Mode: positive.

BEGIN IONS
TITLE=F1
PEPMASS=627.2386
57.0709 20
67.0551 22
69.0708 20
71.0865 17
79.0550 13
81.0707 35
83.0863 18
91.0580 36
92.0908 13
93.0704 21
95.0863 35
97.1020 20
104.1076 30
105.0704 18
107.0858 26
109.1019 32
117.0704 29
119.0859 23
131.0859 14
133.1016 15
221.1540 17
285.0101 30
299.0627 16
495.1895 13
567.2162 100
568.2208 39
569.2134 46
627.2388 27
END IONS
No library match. Formula: undetermined. Fragments with one fitting formula: 133.1016 C10H13+, 131.0859 C10H11+, 119.0859 C9H11+, 117.0704 C9H9+, 109.1019 C8H13+, 107.0858 C8H11+, 105.0704 C8H9+, 104.1076 C5H14NO+, 97.1020 C7H13+, 95.0863 C7H11+, 93.0704 C7H9+, 83.0863 C6H11+, 81.0707 C6H9+, 79.0550 C6H7+, 71.0865 C5H11+, 69.0708 C5H9+, 67.0551 C5H7+. Possible markers: 104.1076 (choline). Eluted at 15.8 min.

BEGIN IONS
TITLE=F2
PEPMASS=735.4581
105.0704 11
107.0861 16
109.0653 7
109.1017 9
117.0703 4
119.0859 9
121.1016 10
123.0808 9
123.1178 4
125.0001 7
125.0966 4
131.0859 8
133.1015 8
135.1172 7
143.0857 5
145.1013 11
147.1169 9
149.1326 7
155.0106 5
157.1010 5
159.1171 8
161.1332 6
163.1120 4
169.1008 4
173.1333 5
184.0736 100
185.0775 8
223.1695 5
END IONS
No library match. Ranked ion formulas (unconfirmed): C43H63N2O8+ 0.10. Fragments with one fitting formula: 173.1333 C13H17+, 161.1332 C12H17+, 159.1171 C12H15+, 149.1326 C11H17+, 147.1169 C11H15+, 145.1013 C11H13+, 135.1172 C10H15+, 133.1015 C10H13+, 131.0859 C10H11+, 123.0808 C8H11O+, 119.0859 C9H11+, 109.1017 C8H13+, 109.0653 C7H9O+, 107.0861 C8H11+, 105.0704 C8H9+. Eluted at 15.8 min.

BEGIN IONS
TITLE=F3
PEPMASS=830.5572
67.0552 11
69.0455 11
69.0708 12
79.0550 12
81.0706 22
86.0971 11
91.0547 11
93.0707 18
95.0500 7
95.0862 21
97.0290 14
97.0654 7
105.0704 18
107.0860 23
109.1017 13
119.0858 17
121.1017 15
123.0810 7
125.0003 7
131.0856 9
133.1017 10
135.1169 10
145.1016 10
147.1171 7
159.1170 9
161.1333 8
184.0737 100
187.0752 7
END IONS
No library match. Formula: undetermined. Fragments with one fitting formula: 161.1333 C12H17+, 159.1170 C12H15+, 147.1171 C11H15+, 145.1016 C11H13+, 135.1169 C10H15+, 133.1017 C10H13+, 131.0856 C10H11+, 123.0810 C8H11O+, 119.0858 C9H11+, 109.1017 C8H13+, 107.0860 C8H11+, 105.0704 C8H9+, 97.0654 C6H9O+, 97.0290 C5H5O2+, 95.0862 C7H11+, 95.0500 C6H7O+, 93.0707 C7H9+, 91.0547 C7H7+, 86.0971 C5H12N+, 81.0706 C6H9+, 79.0550 C6H7+, 69.0708 C5H9+, 69.0455 C3H5N2+, 67.0552 C5H7+. Eluted at 16.1 min.

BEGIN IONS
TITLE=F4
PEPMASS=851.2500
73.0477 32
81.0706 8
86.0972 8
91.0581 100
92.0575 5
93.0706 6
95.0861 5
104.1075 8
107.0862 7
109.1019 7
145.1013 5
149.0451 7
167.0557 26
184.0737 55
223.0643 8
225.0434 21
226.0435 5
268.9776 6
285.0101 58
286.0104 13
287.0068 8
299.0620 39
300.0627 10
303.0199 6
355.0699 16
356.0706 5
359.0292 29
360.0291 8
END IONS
Reads as siloxane background ion. Eluted at 15.9 min.

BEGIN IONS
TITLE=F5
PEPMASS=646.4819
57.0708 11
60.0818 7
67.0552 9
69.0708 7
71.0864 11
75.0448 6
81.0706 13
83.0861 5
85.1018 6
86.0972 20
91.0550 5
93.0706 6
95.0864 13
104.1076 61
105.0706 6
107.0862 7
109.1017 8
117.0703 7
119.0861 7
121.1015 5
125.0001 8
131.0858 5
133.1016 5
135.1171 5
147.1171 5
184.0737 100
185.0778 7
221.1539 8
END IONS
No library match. Ranked ion formulas (unconfirmed): C35H69NO7P+ 0.46; C42H64NO4+ 0.33. Fragments with one fitting formula: 135.1171 C10H15+, 131.0858 C10H11+, 119.0861 C9H11+, 117.0703 C9H9+, 109.1017 C8H13+, 107.0862 C8H11+, 105.0706 C8H9+, 104.1076 C5H14NO+, 95.0864 C7H11+, 93.0706 C7H9+, 91.0550 C7H7+, 86.0972 C5H12N+, 85.1018 C6H13+, 81.0706 C6H9+, 75.0448 C3H7O2+, 71.0864 C5H11+, 69.0708 C5H9+, 67.0552 C5H7+, 57.0708 C4H9+. Possible markers: 104.1076 (choline). Eluted at 16.0 min.

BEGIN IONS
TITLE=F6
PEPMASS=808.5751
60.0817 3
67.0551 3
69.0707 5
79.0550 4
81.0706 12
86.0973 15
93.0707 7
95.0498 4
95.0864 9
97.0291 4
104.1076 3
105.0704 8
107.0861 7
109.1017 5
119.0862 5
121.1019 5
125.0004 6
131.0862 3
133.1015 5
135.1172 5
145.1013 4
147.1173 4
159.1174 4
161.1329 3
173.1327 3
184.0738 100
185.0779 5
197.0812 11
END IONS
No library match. Formula: undetermined. Fragments with one fitting formula: 107.0861 C8H11+, 105.0704 C8H9+, 95.0864 C7H11+, 93.0707 C7H9+, 86.0973 C5H12N+, 81.0706 C6H9+, 69.0707 C5H9+. Eluted at 15.9 min.

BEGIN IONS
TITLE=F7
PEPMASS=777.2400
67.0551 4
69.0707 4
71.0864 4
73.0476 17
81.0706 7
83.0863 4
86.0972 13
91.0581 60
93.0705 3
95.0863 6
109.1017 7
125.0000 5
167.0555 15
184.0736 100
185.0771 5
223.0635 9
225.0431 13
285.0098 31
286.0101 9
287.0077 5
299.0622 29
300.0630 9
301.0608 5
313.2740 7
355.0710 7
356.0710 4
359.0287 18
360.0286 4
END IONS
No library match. Formula: undetermined. Fragments with one fitting formula: 109.1017 C8H13+, 95.0863 C7H11+, 86.0972 C5H12N+, 81.0706 C6H9+. Eluted at 15.7 min.

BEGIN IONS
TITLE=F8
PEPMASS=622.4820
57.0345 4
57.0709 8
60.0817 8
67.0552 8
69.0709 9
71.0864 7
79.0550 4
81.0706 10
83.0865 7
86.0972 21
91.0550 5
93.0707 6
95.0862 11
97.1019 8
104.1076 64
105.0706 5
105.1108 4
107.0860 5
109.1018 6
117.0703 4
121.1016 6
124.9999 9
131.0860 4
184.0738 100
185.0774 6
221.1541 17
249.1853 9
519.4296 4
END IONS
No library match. Ranked ion formulas (unconfirmed): C40H64NO4+ 0.77. Assuming C40H64NO4+: fragment formulas: 249.1853 C16H25O2+, 221.1541 C14H21O2+, 131.0860 C10H11+, 109.1018 C8H13+, 107.0860 C8H11+, 105.0706 C8H9+, 104.1076 C5H14NO+, 97.1019 C7H13+, 95.0862 C7H11+, 93.0707 C7H9+, 91.0550 C7H7+, 86.0972 C5H12N+, 83.0865 C6H11+, 81.0706 C6H9+, 71.0864 C5H11+, 69.0709 C5H9+, 67.0552 C5H7+, 60.0817 C3H10N+, 57.0709 C4H9+, 57.0345 C3H5O+. Eluted at 15.8 min.

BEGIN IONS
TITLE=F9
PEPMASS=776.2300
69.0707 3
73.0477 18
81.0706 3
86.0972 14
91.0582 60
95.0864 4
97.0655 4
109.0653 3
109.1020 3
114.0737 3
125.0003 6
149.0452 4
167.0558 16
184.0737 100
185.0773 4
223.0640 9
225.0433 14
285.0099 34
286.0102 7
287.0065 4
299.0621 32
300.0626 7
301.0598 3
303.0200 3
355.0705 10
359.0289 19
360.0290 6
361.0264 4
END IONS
Reads as siloxane background ion. Eluted at 16.1 min.

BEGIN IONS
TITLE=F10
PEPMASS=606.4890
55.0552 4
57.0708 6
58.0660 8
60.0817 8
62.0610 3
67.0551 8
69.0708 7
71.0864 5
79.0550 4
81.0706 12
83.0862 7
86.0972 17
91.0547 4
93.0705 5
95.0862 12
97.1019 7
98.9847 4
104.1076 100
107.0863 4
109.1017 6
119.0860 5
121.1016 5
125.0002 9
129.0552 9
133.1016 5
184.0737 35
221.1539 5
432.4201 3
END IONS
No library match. Formula: undetermined. Fragments with one fitting formula: 133.1016 C10H13+, 129.0552 C6H9O3+, 109.1017 C8H13+, 104.1076 C5H14NO+, 97.1019 C7H13+, 95.0862 C7H11+, 86.0972 C5H12N+, 83.0862 C6H11+, 81.0706 C6H9+, 71.0864 C5H11+, 69.0708 C5H9+, 67.0551 C5H7+, 60.0817 C3H10N+, 58.0660 C3H8N+, 57.0708 C4H9+. Possible markers: 104.1076 (choline). Eluted at 16.0 min.

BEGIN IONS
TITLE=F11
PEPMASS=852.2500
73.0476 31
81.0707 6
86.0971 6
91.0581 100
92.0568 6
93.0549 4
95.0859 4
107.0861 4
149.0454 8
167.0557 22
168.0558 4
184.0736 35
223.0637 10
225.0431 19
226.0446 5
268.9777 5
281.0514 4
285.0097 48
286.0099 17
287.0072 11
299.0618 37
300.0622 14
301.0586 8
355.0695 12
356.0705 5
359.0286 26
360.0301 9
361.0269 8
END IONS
Reads as siloxane background ion. Eluted at 16.0 min.

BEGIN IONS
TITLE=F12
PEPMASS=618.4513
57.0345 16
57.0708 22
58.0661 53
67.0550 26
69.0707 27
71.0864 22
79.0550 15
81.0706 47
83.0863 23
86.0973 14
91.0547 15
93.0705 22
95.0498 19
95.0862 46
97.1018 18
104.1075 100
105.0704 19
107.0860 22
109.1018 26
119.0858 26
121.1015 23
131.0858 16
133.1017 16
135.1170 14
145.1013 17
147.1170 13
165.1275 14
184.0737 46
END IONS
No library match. Ranked ion formulas (unconfirmed): C40H60NO4+ 0.66. Assuming C40H60NO4+: peaks explained: 165.1275 C11H17O+, 147.1170 C11H15+, 145.1013 C11H13+, 135.1170 C10H15+, 133.1017 C10H13+, 131.0858 C10H11+, 119.0858 C9H11+, 109.1018 C8H13+, 107.0860 C8H11+, 105.0704 C8H9+, 104.1075 C5H14NO+, 97.1018 C7H13+, 95.0862 C7H11+, 95.0498 C6H7O+, 93.0705 C7H9+, 91.0547 C7H7+, 86.0973 C5H12N+, 83.0863 C6H11+, 81.0706 C6H9+, 79.0550 C6H7+, 71.0864 C5H11+, 69.0707 C5H9+, 67.0550 C5H7+, 58.0661 C3H8N+, 57.0708 C4H9+, 57.0345 C3H5O+. Eluted at 16.1 min.

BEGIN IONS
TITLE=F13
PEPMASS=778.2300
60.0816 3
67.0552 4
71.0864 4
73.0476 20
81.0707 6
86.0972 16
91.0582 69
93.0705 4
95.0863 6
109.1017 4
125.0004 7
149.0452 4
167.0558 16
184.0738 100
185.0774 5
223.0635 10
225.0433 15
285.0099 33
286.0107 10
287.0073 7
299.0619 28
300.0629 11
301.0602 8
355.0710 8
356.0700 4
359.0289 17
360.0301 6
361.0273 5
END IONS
Reads as siloxane background ion. Eluted at 15.9 min.

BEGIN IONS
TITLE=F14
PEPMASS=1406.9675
97.0655 58 C6H9O+
99.0811 33 C6H11O+
105.0705 73 C8H9+
107.0862 100 C8H11+
109.0653 25 C7H9O+
109.1017 56 C8H13+
111.0807 26 C7H11O+
119.0861 67 C9H11+
121.1016 59
123.0809 98 C8H11O+
123.1172 29 C9H15+
125.0967 33 C8H13O+
131.0861 44 C10H11+
133.1015 56 C10H13+
135.1173 58 C10H15+
143.0856 35 C11H11+
145.1015 88 C11H13+
147.1171 65 C11H15+
149.1326 46 C11H17+
155.1068 30 C9H15O2+
159.1171 72 C12H15+
161.1330 45 C12H17+
163.1122 32 C11H15O+
171.1170 35 C13H15+
173.1328 30 C13H17+
175.1487 29 C13H19+
187.1481 29 C14H19+
223.1694 69 C14H23O2+
END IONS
Likely formula C78H132O20 ([M+NH4]+, ion C78H136NO20+). Eluted at 16.1 min.
Ranked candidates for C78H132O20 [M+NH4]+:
Swinholide A, COC1CC(C)OC(CCC(C)C(O)C(C)C2OC(=O)C=CC(C)=CCC(O)CC3C=CCC(CC(OC)C(C)C(O)CC(O)C(C)C(C(C)C(O)C(C)CCC4CC(OC)CC(C)O4)OC(=O)C=CC(C)=CCC(O)CC4C=CCC(CC(OC)C(C)C(O)CC(O)C2C)O4)O3)C1: 0.07
COC1CC(C)OC(CCC(C)C(O)C(C)C(O)C(C)C2CC(O)C(C)C(OC)CC3CC=CC(CC(O)CC=C(C)C=CC(=O)OC(C(C)CCC4CC(OC)CC(C)O4)C(C)C(O)C(C)C(O)CC(O)C(C)C(OC)CC4CC=CC(CC(O)CC=C(C)C=CC(=O)O2)O4)O3)C1: 0.04
other: 0.89

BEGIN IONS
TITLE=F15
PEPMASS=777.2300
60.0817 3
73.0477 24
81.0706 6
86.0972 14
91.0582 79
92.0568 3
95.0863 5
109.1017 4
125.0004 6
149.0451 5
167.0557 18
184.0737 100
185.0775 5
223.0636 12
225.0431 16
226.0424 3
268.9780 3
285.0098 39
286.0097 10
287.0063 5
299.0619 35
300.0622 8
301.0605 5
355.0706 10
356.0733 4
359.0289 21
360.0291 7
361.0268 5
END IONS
Reads as siloxane background ion. Eluted at 15.9 min.

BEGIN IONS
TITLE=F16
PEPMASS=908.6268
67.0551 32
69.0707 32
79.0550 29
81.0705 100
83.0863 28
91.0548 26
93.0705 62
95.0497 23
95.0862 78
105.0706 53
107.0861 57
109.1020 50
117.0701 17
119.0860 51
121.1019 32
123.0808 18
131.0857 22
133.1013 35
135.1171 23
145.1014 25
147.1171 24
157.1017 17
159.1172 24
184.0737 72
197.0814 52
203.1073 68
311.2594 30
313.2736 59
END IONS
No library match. Formula: undetermined. Fragments with one fitting formula: 159.1172 C12H15+, 157.1017 C12H13+, 147.1171 C11H15+, 145.1014 C11H13+, 135.1171 C10H15+, 133.1013 C10H13+, 131.0857 C10H11+, 123.0808 C8H11O+, 119.0860 C9H11+, 117.0701 C9H9+, 109.1020 C8H13+, 107.0861 C8H11+, 105.0706 C8H9+, 95.0862 C7H11+, 95.0497 C6H7O+, 93.0705 C7H9+, 91.0548 C7H7+, 83.0863 C6H11+, 81.0705 C6H9+, 79.0550 C6H7+, 69.0707 C5H9+, 67.0551 C5H7+. Possible markers: 91.0548 (benzyl or tropylium). Eluted at 16.1 min.

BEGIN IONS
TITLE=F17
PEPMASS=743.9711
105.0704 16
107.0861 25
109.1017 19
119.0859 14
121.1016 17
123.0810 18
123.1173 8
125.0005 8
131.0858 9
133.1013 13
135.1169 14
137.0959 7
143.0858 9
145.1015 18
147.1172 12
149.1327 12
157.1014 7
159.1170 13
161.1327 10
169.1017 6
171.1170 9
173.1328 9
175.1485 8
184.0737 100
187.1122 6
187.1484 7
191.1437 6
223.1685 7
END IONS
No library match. Formula: undetermined. Fragments with one fitting formula: 173.1328 C13H17+, 171.1170 C13H15+, 169.1017 C13H13+, 161.1327 C12H17+, 159.1170 C12H15+, 157.1014 C12H13+, 149.1327 C11H17+, 147.1172 C11H15+, 145.1015 C11H13+, 143.0858 C11H11+, 135.1169 C10H15+, 133.1013 C10H13+, 131.0858 C10H11+, 123.1173 C9H15+, 123.0810 C8H11O+, 119.0859 C9H11+, 109.1017 C8H13+, 107.0861 C8H11+, 105.0704 C8H9+. Eluted at 15.6 min.

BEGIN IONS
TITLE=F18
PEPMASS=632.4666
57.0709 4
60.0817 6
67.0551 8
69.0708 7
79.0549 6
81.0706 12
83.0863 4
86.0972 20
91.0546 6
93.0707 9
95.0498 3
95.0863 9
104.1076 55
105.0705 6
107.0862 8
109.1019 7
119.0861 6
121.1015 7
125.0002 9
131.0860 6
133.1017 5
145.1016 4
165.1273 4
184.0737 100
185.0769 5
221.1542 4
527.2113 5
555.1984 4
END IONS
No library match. Ranked ion formulas (unconfirmed): C41H62NO4+ 0.54. Assuming C41H62NO4+: peaks explained: 145.1016 C11H13+, 133.1017 C10H13+, 131.0860 C10H11+, 119.0861 C9H11+, 109.1019 C8H13+, 107.0862 C8H11+, 105.0705 C8H9+, 104.1076 C5H14NO+, 95.0863 C7H11+, 93.0707 C7H9+, 91.0546 C7H7+, 86.0972 C5H12N+, 83.0863 C6H11+, 81.0706 C6H9+, 79.0549 C6H7+, 69.0708 C5H9+, 67.0551 C5H7+, 60.0817 C3H10N+. Eluted at 15.8 min.

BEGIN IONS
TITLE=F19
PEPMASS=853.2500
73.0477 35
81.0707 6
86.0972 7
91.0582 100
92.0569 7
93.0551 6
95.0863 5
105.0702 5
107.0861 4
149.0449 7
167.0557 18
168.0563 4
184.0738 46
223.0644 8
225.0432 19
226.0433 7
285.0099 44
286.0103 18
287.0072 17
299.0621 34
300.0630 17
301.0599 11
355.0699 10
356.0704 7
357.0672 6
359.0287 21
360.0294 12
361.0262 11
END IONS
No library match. Formula: undetermined. Fragments with one fitting formula: 95.0863 C7H11+, 93.0551 C3H9O3+, 86.0972 C5H12N+, 81.0707 C6H9+. Eluted at 16.1 min.

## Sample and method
Organism: Theonella swinhoei
MS platform: Q Exactive
Preparation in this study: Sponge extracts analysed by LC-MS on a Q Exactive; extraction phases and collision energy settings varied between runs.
Run details: extract: 3-phase extraction
Title: Theonella swinhoei (white chemotype)
Repository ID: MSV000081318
